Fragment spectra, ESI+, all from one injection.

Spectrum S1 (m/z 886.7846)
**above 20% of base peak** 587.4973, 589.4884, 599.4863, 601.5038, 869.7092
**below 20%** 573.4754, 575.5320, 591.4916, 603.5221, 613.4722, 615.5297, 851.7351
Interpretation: The ion is C56H104NO6+. Retention time: 27.5 min.

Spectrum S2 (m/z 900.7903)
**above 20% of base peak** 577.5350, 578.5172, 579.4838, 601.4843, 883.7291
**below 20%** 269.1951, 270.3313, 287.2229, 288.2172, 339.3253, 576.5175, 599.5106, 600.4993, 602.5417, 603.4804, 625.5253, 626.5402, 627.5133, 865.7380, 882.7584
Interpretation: The ion is C57H104NO6+. The selected precursor is its M+2 isotope peak. Retention time: 27.5 min.

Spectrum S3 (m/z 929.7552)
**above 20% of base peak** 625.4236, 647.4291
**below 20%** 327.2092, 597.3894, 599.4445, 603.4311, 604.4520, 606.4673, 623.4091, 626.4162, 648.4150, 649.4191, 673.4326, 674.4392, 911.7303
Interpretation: Best ion formula, uncertain: C59H102NaO6+. Retention time: 27.5 min.
Annotated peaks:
m/z 599.4445 C39H60NaO3+
m/z 647.4291 C39H60NaO6+

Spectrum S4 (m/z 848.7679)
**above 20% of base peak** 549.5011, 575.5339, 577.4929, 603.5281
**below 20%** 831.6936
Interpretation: The ion is C53H102NO6+. A better scan would help confirm this. Retention time: 27.5 min.

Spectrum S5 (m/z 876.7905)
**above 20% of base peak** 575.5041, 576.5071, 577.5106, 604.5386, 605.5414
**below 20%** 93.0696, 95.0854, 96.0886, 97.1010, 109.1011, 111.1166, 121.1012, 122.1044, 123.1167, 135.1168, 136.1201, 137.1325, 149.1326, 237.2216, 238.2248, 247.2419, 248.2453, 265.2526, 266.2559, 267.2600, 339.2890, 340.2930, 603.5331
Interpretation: Best ion formula, uncertain: C55H104NO6+. The selected precursor is its M+2 isotope peak. Retention time: 27.5 min.

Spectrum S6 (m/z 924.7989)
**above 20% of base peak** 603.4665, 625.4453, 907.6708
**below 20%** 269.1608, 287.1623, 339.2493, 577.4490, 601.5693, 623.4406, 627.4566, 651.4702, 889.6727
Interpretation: The ion is C59H106NO6+. A better scan would help confirm this. Retention time: 27.6 min.

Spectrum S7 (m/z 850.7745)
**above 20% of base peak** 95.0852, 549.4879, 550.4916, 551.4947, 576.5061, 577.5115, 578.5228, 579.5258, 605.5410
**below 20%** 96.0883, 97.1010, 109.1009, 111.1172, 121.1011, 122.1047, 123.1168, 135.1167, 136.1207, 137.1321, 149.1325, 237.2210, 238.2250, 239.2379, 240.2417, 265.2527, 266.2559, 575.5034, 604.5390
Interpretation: The ion is C53H102NO6+. The selected precursor is its M+2 isotope peak. Retention time: 27.6 min.

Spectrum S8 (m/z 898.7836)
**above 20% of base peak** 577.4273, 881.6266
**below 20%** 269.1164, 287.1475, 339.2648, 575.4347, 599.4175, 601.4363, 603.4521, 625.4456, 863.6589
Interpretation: Best ion formula, uncertain: C57H104NO6+. Some main peaks are unassigned, so the spectrum may be mixed. Retention time: 27.6 min.

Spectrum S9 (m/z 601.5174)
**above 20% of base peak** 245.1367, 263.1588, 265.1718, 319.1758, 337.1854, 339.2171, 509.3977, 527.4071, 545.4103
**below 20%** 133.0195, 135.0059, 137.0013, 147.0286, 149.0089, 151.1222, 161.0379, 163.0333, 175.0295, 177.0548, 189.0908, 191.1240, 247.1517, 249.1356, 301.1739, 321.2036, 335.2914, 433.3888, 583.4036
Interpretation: Best ion formula, uncertain: C39H69O4+. A better scan would help confirm this. Some main peaks are unassigned, so the spectrum may be mixed. Retention time: 27.6 min.

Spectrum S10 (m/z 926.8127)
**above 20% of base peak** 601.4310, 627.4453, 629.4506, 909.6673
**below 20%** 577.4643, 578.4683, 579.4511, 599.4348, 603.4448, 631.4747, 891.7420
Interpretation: Best ion formula, uncertain: C59H108NO6+. A better scan would help confirm this. Some main peaks are unassigned, so the spectrum may be mixed. Retention time: 27.7 min.

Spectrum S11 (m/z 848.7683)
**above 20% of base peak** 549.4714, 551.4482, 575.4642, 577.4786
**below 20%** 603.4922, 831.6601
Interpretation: Best ion formula, uncertain: C53H102NO6+. A better scan would help confirm this. Some main peaks are unassigned, so the spectrum may be mixed. Retention time: 27.7 min.

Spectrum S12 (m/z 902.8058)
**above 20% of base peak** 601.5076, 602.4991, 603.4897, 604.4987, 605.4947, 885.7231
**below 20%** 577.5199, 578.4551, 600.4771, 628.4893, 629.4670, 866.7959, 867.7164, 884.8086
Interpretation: Best ion formula, uncertain: C57H106NO6+. The selected precursor is its M+2 isotope peak. Retention time: 27.7 min.

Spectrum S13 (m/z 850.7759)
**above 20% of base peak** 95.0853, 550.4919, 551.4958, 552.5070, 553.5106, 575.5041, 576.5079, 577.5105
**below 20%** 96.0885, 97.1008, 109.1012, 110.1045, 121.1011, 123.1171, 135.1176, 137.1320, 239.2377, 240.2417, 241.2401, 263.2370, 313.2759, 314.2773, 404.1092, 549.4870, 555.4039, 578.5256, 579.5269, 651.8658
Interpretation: The ion is C53H102NO6+. The selected precursor is its M+2 isotope peak. Retention time: 27.8 min.

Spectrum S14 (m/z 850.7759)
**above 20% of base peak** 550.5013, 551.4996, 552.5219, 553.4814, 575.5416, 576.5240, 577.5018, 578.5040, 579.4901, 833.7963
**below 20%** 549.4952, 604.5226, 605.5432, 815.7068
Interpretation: Best ion formula, uncertain: C53H102NO6+. The selected precursor is its M+2 isotope peak. Retention time: 27.8 min.

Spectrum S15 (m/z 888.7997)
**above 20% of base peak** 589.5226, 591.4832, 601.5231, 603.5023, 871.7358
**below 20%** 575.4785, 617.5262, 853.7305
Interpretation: Best ion formula, uncertain: C56H106NO6+. A better scan would help confirm this. Retention time: 27.8 min.

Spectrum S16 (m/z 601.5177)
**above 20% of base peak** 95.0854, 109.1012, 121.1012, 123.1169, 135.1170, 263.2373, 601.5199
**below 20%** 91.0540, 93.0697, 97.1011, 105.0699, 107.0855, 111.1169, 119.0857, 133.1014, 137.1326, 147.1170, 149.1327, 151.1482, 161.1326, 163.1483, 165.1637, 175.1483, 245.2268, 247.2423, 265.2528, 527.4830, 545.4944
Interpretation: Best ion formula, uncertain: C39H69O4+. Retention time: 27.8 min.
Annotated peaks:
m/z 91.0540 C7H7+
m/z 93.0697 C7H9+
m/z 95.0854 C7H11+
m/z 97.1011 C7H13+
m/z 105.0699 C8H9+
m/z 107.0855 C8H11+
m/z 109.1012 C8H13+
m/z 111.1169 C8H15+
m/z 119.0857 C9H11+
m/z 121.1012 C9H13+
m/z 123.1169 C9H15+
m/z 133.1014 C10H13+
m/z 135.1170 C10H15+
m/z 137.1326 C10H17+
m/z 147.1170 C11H15+
m/z 149.1327 C11H17+
m/z 151.1482 C11H19+
m/z 161.1326 C12H17+
m/z 163.1483 C12H19+
m/z 165.1637 C12H21+
m/z 175.1483 C13H19+
m/z 245.2268 C18H29+
m/z 247.2423 C18H31+
m/z 263.2373 C18H31O+
m/z 265.2528 C18H33O+
m/z 527.4830 C36H63O2+ (C3H6O2 lost)
m/z 545.4944 C36H65O3+ (C3H4O lost)
m/z 601.5199 precursor

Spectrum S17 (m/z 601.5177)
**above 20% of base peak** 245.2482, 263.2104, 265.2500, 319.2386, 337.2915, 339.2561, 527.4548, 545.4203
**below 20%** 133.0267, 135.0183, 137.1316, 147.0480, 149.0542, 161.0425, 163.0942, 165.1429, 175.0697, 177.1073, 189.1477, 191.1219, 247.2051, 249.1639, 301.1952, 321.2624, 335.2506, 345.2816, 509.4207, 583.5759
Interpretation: Best ion formula, uncertain: C39H69O4+. A better scan would help confirm this. Some main peaks are unassigned, so the spectrum may be mixed. Retention time: 27.8 min.

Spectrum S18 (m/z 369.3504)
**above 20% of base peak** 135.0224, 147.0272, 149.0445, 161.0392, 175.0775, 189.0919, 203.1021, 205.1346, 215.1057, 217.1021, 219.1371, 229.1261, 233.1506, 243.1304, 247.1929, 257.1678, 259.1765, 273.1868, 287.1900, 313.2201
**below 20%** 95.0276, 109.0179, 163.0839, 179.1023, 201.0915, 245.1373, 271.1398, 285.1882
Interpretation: The ion is C27H45+. A better scan would help confirm this. Some main peaks are unassigned, so the spectrum may be mixed. Retention time: 27.8 min.

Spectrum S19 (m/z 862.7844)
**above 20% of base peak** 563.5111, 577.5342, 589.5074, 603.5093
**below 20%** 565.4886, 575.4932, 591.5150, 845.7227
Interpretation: The ion is C54H104NO6+. Retention time: 27.8 min.

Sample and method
Source: Homo sapiens
MS platform: LTQ Velos ETD
Method: LC-MS/MS lipidomics positive mode
Clinical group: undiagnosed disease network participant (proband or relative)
Material: blood plasma
Title: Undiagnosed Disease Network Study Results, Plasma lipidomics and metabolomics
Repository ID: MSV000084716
